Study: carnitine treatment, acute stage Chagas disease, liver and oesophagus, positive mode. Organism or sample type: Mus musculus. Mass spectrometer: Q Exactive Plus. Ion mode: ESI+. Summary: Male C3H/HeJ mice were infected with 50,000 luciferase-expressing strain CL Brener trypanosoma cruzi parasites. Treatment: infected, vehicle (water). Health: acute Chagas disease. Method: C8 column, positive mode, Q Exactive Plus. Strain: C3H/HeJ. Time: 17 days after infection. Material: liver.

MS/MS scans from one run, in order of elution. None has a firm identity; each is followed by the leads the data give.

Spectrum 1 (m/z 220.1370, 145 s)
{"peakList": {"55.0185": [69, "C3H3O+"], "55.0549": [432, "C4H7+"], "61.0113": [225, "C2H5S+"], "67.0548": [102, "C5H7+"], "69.0340": [69, "C4H5O+"], "69.0705": [142, "C5H9+"], "79.0546": [111, "C6H7+"], "81.0703": [150, "C6H9+"], "83.0859": [238, "C6H11+"], "90.0553": [76, "C3H8NO2+"], "91.0545": [142, "C7H7+"], "93.0703": [82, "C7H9+"], "97.1014": [603, "C7H13+"], "105.0701": [197, "C8H9+"], "107.0857": [134, "C8H11+"], "119.0853": [68, "C9H11+"], "125.0960": [614, "C8H13O+ (loss of C2H9NOS)"], "143.1065": [180, "C8H15O2+ (loss of C2H7NS)"], "174.0909": 122, "203.1097": [999, "C10H19O2S+ (loss of NH3)"], "204.1138": 95, "218.2116": 74}}
Best ion formula, uncertain: C10H22NO2S+. This spectrum alone may not be enough to confirm it. Estimated probability 0.80.

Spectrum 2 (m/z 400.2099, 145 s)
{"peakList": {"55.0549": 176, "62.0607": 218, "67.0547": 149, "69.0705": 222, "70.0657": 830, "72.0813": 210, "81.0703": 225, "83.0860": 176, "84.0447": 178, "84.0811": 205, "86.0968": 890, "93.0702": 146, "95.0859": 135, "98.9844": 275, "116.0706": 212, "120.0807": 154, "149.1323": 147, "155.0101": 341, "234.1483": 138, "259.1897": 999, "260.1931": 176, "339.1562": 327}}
Small ions: 149.1323 C11H17+, 120.0807 C8H10N+, 116.0706 C5H10NO2+, 95.0859 C7H11+, 93.0702 C7H9+, 86.0968 C5H12N+, 84.0811 C5H10N+, 84.0447 C4H6NO+, 83.0860 C6H11+, 81.0703 C6H9+, 72.0813 C4H10N+, 70.0657 C4H8N+, 69.0705 C5H9+, 67.0547 C5H7+, 62.0607 C2H8NO+, 55.0549 C4H7+. Often a marker: 120.0807 (phenylalanine immonium), 86.0968 (leucine or isoleucine immonium), 84.0811 (lysine or pipecolate immonium); isomers are possible. Ranked ion formulas (unconfirmed): C16H35NO8P+, score 0.17. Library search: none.

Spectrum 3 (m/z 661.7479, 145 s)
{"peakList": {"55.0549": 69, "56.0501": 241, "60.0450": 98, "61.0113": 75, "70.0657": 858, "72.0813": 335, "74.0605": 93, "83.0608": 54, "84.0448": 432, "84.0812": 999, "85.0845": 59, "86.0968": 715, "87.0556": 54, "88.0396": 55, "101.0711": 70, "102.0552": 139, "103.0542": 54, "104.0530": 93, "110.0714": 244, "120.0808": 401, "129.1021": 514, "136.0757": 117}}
Small ions: 120.0808 C8H10N+, 110.0714 C5H8N3+, 103.0542 C8H7+, 102.0552 C4H8NO2+, 101.0711 C4H9N2O+, 88.0396 C3H6NO2+, 87.0556 C3H7N2O+, 86.0968 C5H12N+, 84.0812 C5H10N+, 84.0448 C4H6NO+, 83.0608 C4H7N2+, 74.0605 C3H8NO+, 72.0813 C4H10N+, 70.0657 C4H8N+, 60.0450 C2H6NO+, 56.0501 C3H6N+, 55.0549 C4H7+. Often a marker: 120.0808 (phenylalanine immonium), 110.0714 (histidine immonium), 86.0968 (leucine or isoleucine immonium); isomers are possible. No formula scored well. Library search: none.

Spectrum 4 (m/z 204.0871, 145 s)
{"peakList": {"55.0549": [86, "C4H7+"], "60.0450": [821, "C2H6NO+"], "70.0657": [60, "C4H8N+"], "81.0340": [54, "C5H5O+"], "84.0448": [141, "C4H6NO+"], "84.0811": [67, "C5H10N+"], "85.0288": [72, "C4H5O2+"], "86.0968": [162, "C5H12N+"], "91.0546": [54, "C7H7+"], "96.0448": [50, "C5H6NO+"], "97.1015": [53, "C7H13+"], "103.0544": 248, "112.1122": 142, "126.0549": [181, "C6H8NO2+ (loss of C2H6O3)"], "129.1386": 104, "131.0490": 999, "138.0547": [200, "C7H8NO2+ (loss of CH6O3)"], "144.0654": [67, "C6H10NO3+ (loss of C2H4O2)"], "146.0598": 108, "158.1172": 71, "188.0702": 120, "204.0859": [116, "precursor"]}}
Composition C8H14NO5+; not identified further. This scan alone may not settle the call. Estimated probability 0.97.
Possible structures for C8H15NO6 [M+H-H2O]+ (probability): N-Acetyl-glucopyranosylamine, CC(=O)NC1OC(CO)C(O)C(O)C1O 0.09; N-acetylglucosamine, CC(=O)NC1C(O)OC(CO)C(O)C1O 0.03; not listed 0.88

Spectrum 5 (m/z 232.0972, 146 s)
{"peakList": {"69.0705": [108, "C5H9+"], "70.0656": [122, "C4H8N+"], "72.0813": 99, "81.0703": [90, "C6H9+"], "86.0968": 149, "91.0545": [96, "C7H7+"], "93.0702": [76, "C7H9+"], "105.0700": [84, "C8H9+"], "109.1013": 138, "127.0324": 135, "130.0651": [103, "C9H8N+"], "148.0752": [79, "C9H10NO+ (loss of C4H4O2)"], "158.0598": [252, "C10H8NO+ (loss of C3H6O2)"], "186.0911": [240, "C12H12NO+ (loss of CH2O2)"], "188.1063": [68, "C12H14NO+ (loss of CO2)"], "201.1146": 220, "204.1016": [999, "C12H14NO2+ (loss of CO)"], "205.1049": 127, "214.1068": 70, "216.1381": 274, "230.1386": 108, "232.0963": [751, "precursor"]}}
Best ion formula, uncertain: C13H14NO3+. This spectrum alone may not be enough to confirm it. Estimated probability 0.70.

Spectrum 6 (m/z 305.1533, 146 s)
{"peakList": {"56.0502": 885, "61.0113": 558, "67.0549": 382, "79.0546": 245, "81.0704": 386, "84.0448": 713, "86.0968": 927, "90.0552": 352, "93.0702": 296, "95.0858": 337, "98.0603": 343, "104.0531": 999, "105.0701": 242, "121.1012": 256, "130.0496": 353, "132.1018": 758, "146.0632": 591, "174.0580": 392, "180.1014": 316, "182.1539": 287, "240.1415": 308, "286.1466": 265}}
Small ions: 130.0496 C5H8NO3+, 121.1012 C9H13+, 105.0701 C8H9+, 95.0858 C7H11+, 93.0702 C7H9+, 90.0552 C3H8NO2+, 86.0968 C5H12N+, 84.0448 C4H6NO+, 81.0704 C6H9+, 79.0546 C6H7+, 67.0549 C5H7+, 56.0502 C3H6N+. Often a marker: 86.0968 (leucine or isoleucine immonium), 84.0448 (glutamate or glutamine fragment); isomers are possible. Ranked ion formulas (unconfirmed): C13H25N2O4S+, score 0.19. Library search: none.

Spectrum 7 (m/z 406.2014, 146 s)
{"peakList": {"56.0501": [93, "C3H6N+"], "60.0451": [59, "C2H6NO+"], "67.0548": [60, "C5H7+"], "69.0704": [66, "C5H9+"], "70.0656": [225, "C4H8N+"], "72.0813": [65, "C4H10N+"], "81.0702": [78, "C6H9+"], "84.0448": [62, "C4H6NO+"], "84.0813": [123, "C5H10N+"], "86.0968": [999, "C5H12N+"], "91.0546": [67, "C7H7+"], "93.0700": [66, "C7H9+"], "97.0288": [124, "C5H5O2+"], "104.0531": [127, "C4H10NS+"], "105.0701": [74, "C8H9+"], "111.0806": 37, "113.0005": 47, "120.0656": [78, "C4H10NO3+"], "120.0808": [255, "C8H10N+"], "136.0617": 102, "233.1494": [72, "C10H21N2O4+"], "388.2842": 76}}
Best ion formula, uncertain: C17H32N3O6S+. This scan alone may not settle the call. Estimated probability 0.69.
Possible structures for C17H31N3O6S [M+H]+ (probability): COC(=O)C(CO)NC(=O)C(CC(C)C)NC(=O)C(CCSC)NC(C)=O (in silico) 0.11; not listed 0.89

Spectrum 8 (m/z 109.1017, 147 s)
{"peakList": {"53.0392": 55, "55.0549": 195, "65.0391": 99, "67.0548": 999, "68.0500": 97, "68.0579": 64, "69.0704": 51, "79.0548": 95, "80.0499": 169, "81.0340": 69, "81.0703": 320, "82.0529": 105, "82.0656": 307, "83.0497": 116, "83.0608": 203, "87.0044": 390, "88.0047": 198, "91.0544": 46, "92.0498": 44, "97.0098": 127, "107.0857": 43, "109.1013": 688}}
Best ion formula, uncertain: C8H13+. This scan alone may not settle the call.

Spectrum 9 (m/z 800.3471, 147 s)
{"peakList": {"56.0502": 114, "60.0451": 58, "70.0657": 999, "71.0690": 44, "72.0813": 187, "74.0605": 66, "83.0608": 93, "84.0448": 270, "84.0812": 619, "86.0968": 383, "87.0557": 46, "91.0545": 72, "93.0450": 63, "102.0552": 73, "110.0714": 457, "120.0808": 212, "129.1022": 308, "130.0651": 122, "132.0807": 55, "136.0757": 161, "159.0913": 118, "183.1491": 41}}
Small ions: 159.0913 C10H11N2+, 132.0807 C9H10N+, 130.0651 C9H8N+, 120.0808 C8H10N+, 102.0552 C4H8NO2+, 93.0450 C5H5N2+, 91.0545 C7H7+, 86.0968 C5H12N+, 84.0812 C5H10N+, 84.0448 C4H6NO+, 83.0608 C4H7N2+, 74.0605 C3H8NO+, 72.0813 C4H10N+, 70.0657 C4H8N+, 60.0451 C2H6NO+, 56.0502 C3H6N+. Often a marker: 120.0808 (phenylalanine immonium), 86.0968 (leucine or isoleucine immonium), 84.0812 (lysine or pipecolate immonium); isomers are possible. No formula scored well. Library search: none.

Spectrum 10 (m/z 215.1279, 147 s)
{"peakList": {"67.0548": [108, "C5H7+"], "69.0704": [181, "C5H9+"], "70.0657": 84, "71.0497": [70, "C4H7O+"], "72.0813": 48, "81.0703": [68, "C6H9+"], "93.0702": [65, "C7H9+"], "95.0858": [64, "C7H11+"], "107.0854": [59, "C8H11+"], "109.1013": [999, "C8H13+"], "110.1047": 67, "126.0913": 73, "127.1117": [386, "C8H15O+ (loss of C3H4O3)"], "133.1010": [56, "C10H13+ (loss of CH6O4)"], "135.1167": [88, "C10H15+ (loss of CH4O4)"], "152.1431": 68, "170.0809": 54, "170.1173": 66, "173.1169": [80, "C9H17O3+ (loss of C2H2O)"], "197.1172": [103, "C11H17O3+ (loss of H2O)"], "198.1118": 107, "198.1486": 353}}
C11H19O4+; most likely C11H18O4 as [M+H]+. No structure assigned. Estimated probability 0.72.

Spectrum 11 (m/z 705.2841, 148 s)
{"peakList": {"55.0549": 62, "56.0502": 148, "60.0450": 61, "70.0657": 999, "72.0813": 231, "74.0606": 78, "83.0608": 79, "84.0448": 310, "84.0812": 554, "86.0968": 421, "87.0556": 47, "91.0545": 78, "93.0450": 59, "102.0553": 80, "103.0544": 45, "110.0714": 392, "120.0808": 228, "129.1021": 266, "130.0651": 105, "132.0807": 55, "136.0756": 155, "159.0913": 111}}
Small ions: 159.0913 C10H11N2+, 132.0807 C9H10N+, 130.0651 C9H8N+, 120.0808 C8H10N+, 102.0553 C4H8NO2+, 93.0450 C5H5N2+, 91.0545 C7H7+, 86.0968 C5H12N+, 84.0812 C5H10N+, 84.0448 C4H6NO+, 83.0608 C4H7N2+, 74.0606 C3H8NO+, 72.0813 C4H10N+, 70.0657 C4H8N+, 60.0450 C2H6NO+, 56.0502 C3H6N+, 55.0549 C4H7+. Often a marker: 120.0808 (phenylalanine immonium), 86.0968 (leucine or isoleucine immonium), 84.0812 (lysine or pipecolate immonium); isomers are possible. No formula scored well. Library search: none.

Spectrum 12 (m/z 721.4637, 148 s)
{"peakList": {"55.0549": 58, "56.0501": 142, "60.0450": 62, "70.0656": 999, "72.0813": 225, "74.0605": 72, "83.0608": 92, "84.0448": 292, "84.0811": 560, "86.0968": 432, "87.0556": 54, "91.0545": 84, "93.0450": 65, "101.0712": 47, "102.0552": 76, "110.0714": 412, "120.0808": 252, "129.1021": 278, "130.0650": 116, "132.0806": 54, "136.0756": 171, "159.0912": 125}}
Small ions: 159.0912 C10H11N2+, 132.0806 C9H10N+, 130.0650 C9H8N+, 120.0808 C8H10N+, 110.0714 C5H8N3+, 102.0552 C4H8NO2+, 93.0450 C5H5N2+, 91.0545 C7H7+, 87.0556 C3H7N2O+, 86.0968 C5H12N+, 84.0811 C5H10N+, 84.0448 C4H6NO+, 83.0608 C4H7N2+, 74.0605 C3H8NO+, 72.0813 C4H10N+, 70.0656 C4H8N+, 60.0450 C2H6NO+, 56.0501 C3H6N+, 55.0549 C4H7+. Often a marker: 120.0808 (phenylalanine immonium), 110.0714 (histidine immonium), 86.0968 (leucine or isoleucine immonium); isomers are possible. Ranked ion formulas (unconfirmed): C39H65N2O10+, score 0.10. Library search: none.

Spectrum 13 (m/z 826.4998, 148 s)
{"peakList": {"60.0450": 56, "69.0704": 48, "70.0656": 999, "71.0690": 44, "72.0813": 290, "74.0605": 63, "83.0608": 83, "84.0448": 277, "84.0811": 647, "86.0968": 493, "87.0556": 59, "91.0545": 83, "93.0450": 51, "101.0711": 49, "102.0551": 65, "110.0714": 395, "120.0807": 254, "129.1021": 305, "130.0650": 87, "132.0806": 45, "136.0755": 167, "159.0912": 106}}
Small ions: 159.0912 C10H11N2+, 130.0650 C9H8N+, 120.0807 C8H10N+, 110.0714 C5H8N3+, 102.0551 C4H8NO2+, 93.0450 C5H5N2+, 91.0545 C7H7+, 87.0556 C3H7N2O+, 86.0968 C5H12N+, 84.0811 C5H10N+, 84.0448 C4H6NO+, 83.0608 C4H7N2+, 74.0605 C3H8NO+, 72.0813 C4H10N+, 70.0656 C4H8N+, 60.0450 C2H6NO+. Often a marker: 120.0807 (phenylalanine immonium), 110.0714 (histidine immonium), 86.0968 (leucine or isoleucine immonium); isomers are possible. No formula scored well. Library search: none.

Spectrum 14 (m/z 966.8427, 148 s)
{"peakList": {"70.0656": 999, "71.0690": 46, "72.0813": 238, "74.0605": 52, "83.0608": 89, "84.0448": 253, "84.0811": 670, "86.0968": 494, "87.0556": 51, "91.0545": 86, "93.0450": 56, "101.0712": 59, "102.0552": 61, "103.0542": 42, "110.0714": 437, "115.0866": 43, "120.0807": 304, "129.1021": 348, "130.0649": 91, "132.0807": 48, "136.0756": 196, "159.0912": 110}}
Small ions: 159.0912 C10H11N2+, 130.0649 C9H8N+, 120.0807 C8H10N+, 110.0714 C5H8N3+, 102.0552 C4H8NO2+, 101.0712 C4H9N2O+, 93.0450 C5H5N2+, 91.0545 C7H7+, 87.0556 C3H7N2O+, 86.0968 C5H12N+, 84.0811 C5H10N+, 84.0448 C4H6NO+, 83.0608 C4H7N2+, 74.0605 C3H8NO+, 72.0813 C4H10N+, 70.0656 C4H8N+. Often a marker: 120.0807 (phenylalanine immonium), 110.0714 (histidine immonium), 86.0968 (leucine or isoleucine immonium); isomers are possible. No formula scored well. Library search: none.

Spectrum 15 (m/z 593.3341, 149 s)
{"peakList": {"70.0657": [378, "C4H8N+"], "72.0812": [105, "C4H10N+"], "84.0448": [104, "C4H6NO+"], "84.0812": [239, "C5H10N+"], "86.0968": [373, "C5H12N+"], "104.1072": [186, "C5H14NO+"], "110.0714": [172, "C5H8N3+"], "120.0808": [116, "C8H10N+"], "129.1021": [118, "C6H13N2O+"], "136.0756": [152, "C8H10NO+"], "164.0703": [142, "C9H10NO2+"], "184.0731": 276, "211.1227": [127, "C14H15N2+"], "212.1299": 91, "225.1380": [91, "C15H17N2+"], "271.1428": 97, "285.1589": [335, "C17H21N2O2+"], "343.1642": [507, "C19H23N2O4+"], "344.1715": [999, "C14H24N4O6+•"], "345.1765": 235, "468.2472": 82, "593.3321": [530, "precursor"]}}
C33H45N4O6+; most likely C33H44N4O6 as [M+H]+. No structure assigned. Class: Tetrapyrroles and derivatives. Estimated probability 0.74.
Possible structures for C33H44N4O6 [M+H]+ (probability): CCC1=C(C)C(Cc2[nH]c(C=C3N=C(CC4NC(=O)C(C)C4CC)C(C)=C3CCC(=O)O)c(CCC(=O)O)c2C)NC1=O (in silico) 0.19; not listed 0.81

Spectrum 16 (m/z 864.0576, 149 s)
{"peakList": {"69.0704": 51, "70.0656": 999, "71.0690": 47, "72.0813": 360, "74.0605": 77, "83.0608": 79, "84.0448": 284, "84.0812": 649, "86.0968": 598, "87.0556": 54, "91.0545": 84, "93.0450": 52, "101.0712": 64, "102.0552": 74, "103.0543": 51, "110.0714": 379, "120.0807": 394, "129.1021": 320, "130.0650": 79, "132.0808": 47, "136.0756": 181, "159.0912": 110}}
Small ions: 159.0912 C10H11N2+, 130.0650 C9H8N+, 120.0807 C8H10N+, 110.0714 C5H8N3+, 103.0543 C8H7+, 102.0552 C4H8NO2+, 101.0712 C4H9N2O+, 93.0450 C5H5N2+, 91.0545 C7H7+, 87.0556 C3H7N2O+, 86.0968 C5H12N+, 84.0812 C5H10N+, 84.0448 C4H6NO+, 83.0608 C4H7N2+, 74.0605 C3H8NO+, 72.0813 C4H10N+, 70.0656 C4H8N+, 69.0704 C5H9+. Often a marker: 120.0807 (phenylalanine immonium), 110.0714 (histidine immonium), 86.0968 (leucine or isoleucine immonium); isomers are possible. No formula scored well. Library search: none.

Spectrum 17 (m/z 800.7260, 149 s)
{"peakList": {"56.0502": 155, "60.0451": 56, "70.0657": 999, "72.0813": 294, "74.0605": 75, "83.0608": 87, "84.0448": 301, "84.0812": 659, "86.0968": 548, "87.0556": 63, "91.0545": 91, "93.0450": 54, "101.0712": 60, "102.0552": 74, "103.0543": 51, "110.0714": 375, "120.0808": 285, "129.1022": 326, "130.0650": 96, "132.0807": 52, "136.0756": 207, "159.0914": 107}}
Small ions: 159.0914 C10H11N2+, 132.0807 C9H10N+, 130.0650 C9H8N+, 120.0808 C8H10N+, 110.0714 C5H8N3+, 103.0543 C8H7+, 102.0552 C4H8NO2+, 101.0712 C4H9N2O+, 93.0450 C5H5N2+, 91.0545 C7H7+, 87.0556 C3H7N2O+, 86.0968 C5H12N+, 84.0812 C5H10N+, 84.0448 C4H6NO+, 83.0608 C4H7N2+, 74.0605 C3H8NO+, 72.0813 C4H10N+, 70.0657 C4H8N+, 60.0451 C2H6NO+, 56.0502 C3H6N+. Often a marker: 120.0808 (phenylalanine immonium), 110.0714 (histidine immonium), 86.0968 (leucine or isoleucine immonium); isomers are possible. No formula scored well. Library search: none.

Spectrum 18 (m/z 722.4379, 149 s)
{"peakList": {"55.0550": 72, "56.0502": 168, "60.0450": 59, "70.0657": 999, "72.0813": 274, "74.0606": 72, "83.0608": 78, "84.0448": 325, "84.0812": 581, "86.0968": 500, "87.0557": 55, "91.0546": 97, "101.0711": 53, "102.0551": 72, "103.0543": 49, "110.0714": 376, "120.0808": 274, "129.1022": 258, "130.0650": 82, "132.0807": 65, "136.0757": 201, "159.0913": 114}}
Small ions: 159.0913 C10H11N2+, 132.0807 C9H10N+, 130.0650 C9H8N+, 120.0808 C8H10N+, 102.0551 C4H8NO2+, 101.0711 C4H9N2O+, 91.0546 C7H7+, 87.0557 C3H7N2O+, 86.0968 C5H12N+, 84.0812 C5H10N+, 84.0448 C4H6NO+, 83.0608 C4H7N2+, 74.0606 C3H8NO+, 72.0813 C4H10N+, 70.0657 C4H8N+, 60.0450 C2H6NO+, 56.0502 C3H6N+, 55.0550 C4H7+. Often a marker: 120.0808 (phenylalanine immonium), 86.0968 (leucine or isoleucine immonium), 84.0812 (lysine or pipecolate immonium); isomers are possible. No formula scored well. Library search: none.

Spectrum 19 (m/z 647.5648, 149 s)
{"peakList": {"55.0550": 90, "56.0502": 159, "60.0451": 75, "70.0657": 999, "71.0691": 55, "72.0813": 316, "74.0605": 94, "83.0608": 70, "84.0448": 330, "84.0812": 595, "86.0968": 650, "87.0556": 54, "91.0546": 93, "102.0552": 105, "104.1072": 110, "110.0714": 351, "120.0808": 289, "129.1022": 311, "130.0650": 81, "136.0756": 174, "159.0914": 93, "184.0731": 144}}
Small ions: 159.0914 C10H11N2+, 130.0650 C9H8N+, 120.0808 C8H10N+, 104.1072 C5H14NO+, 102.0552 C4H8NO2+, 91.0546 C7H7+, 87.0556 C3H7N2O+, 86.0968 C5H12N+, 84.0812 C5H10N+, 84.0448 C4H6NO+, 83.0608 C4H7N2+, 74.0605 C3H8NO+, 72.0813 C4H10N+, 70.0657 C4H8N+, 60.0451 C2H6NO+, 56.0502 C3H6N+, 55.0550 C4H7+. Often a marker: 120.0808 (phenylalanine immonium), 84.0812 (lysine or pipecolate immonium), 84.0448 (glutamate or glutamine fragment); isomers are possible. No formula scored well. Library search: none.

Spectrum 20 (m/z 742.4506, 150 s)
{"peakList": {"55.0549": [71, "C4H7+"], "56.0502": [161, "C3H6N+"], "60.0450": [63, "C2H6NO+"], "70.0657": [999, "C4H8N+"], "72.0813": [311, "C4H10N+"], "74.0605": [69, "C3H8NO+"], "83.0608": 79, "84.0448": [342, "C4H6NO+"], "84.0812": [586, "C5H10N+"], "86.0968": [553, "C5H12N+"], "87.0556": 59, "91.0545": [117, "C7H7+"], "101.0712": 54, "102.0552": [74, "C4H8NO2+"], "103.0543": [62, "C8H7+"], "110.0714": 375, "120.0808": [299, "C8H10N+"], "129.1022": 304, "130.0650": [96, "C9H8N+"], "132.0807": [55, "C9H10N+"], "136.0756": [233, "C8H10NO+"], "159.0913": 116}}
C42H64NO10+; most likely C21H30O5 as [2M+NH4]+. No structure assigned. Class: Steroids and steroid derivatives. Another ion of the same compound would help confirm this. Estimated probability 0.88.

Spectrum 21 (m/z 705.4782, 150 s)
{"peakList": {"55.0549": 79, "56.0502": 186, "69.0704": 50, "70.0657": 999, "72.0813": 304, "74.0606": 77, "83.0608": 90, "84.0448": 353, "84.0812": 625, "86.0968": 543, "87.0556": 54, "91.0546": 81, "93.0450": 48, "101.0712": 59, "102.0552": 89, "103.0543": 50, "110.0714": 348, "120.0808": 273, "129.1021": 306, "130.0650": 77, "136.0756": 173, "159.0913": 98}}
Small ions: 159.0913 C10H11N2+, 130.0650 C9H8N+, 120.0808 C8H10N+, 103.0543 C8H7+, 102.0552 C4H8NO2+, 101.0712 C4H9N2O+, 91.0546 C7H7+, 87.0556 C3H7N2O+, 86.0968 C5H12N+, 84.0812 C5H10N+, 84.0448 C4H6NO+, 83.0608 C4H7N2+, 74.0606 C3H8NO+, 72.0813 C4H10N+, 70.0657 C4H8N+, 69.0704 C5H9+, 56.0502 C3H6N+, 55.0549 C4H7+. Often a marker: 120.0808 (phenylalanine immonium), 86.0968 (leucine or isoleucine immonium), 84.0812 (lysine or pipecolate immonium); isomers are possible. No formula scored well. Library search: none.

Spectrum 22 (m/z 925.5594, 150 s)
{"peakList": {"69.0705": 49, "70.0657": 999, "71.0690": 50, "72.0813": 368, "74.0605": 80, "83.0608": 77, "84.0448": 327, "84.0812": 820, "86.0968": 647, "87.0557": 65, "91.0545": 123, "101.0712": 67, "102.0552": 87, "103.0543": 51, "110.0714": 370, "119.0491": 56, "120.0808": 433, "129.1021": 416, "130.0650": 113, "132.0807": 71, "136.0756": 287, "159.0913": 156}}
Small ions: 159.0913 C10H11N2+, 132.0807 C9H10N+, 130.0650 C9H8N+, 120.0808 C8H10N+, 110.0714 C5H8N3+, 103.0543 C8H7+, 102.0552 C4H8NO2+, 101.0712 C4H9N2O+, 91.0545 C7H7+, 87.0557 C3H7N2O+, 86.0968 C5H12N+, 84.0812 C5H10N+, 84.0448 C4H6NO+, 83.0608 C4H7N2+, 74.0605 C3H8NO+, 72.0813 C4H10N+, 70.0657 C4H8N+. Often a marker: 159.0913 (tryptophan immonium), 120.0808 (phenylalanine immonium), 110.0714 (histidine immonium); isomers are possible. No formula scored well. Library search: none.
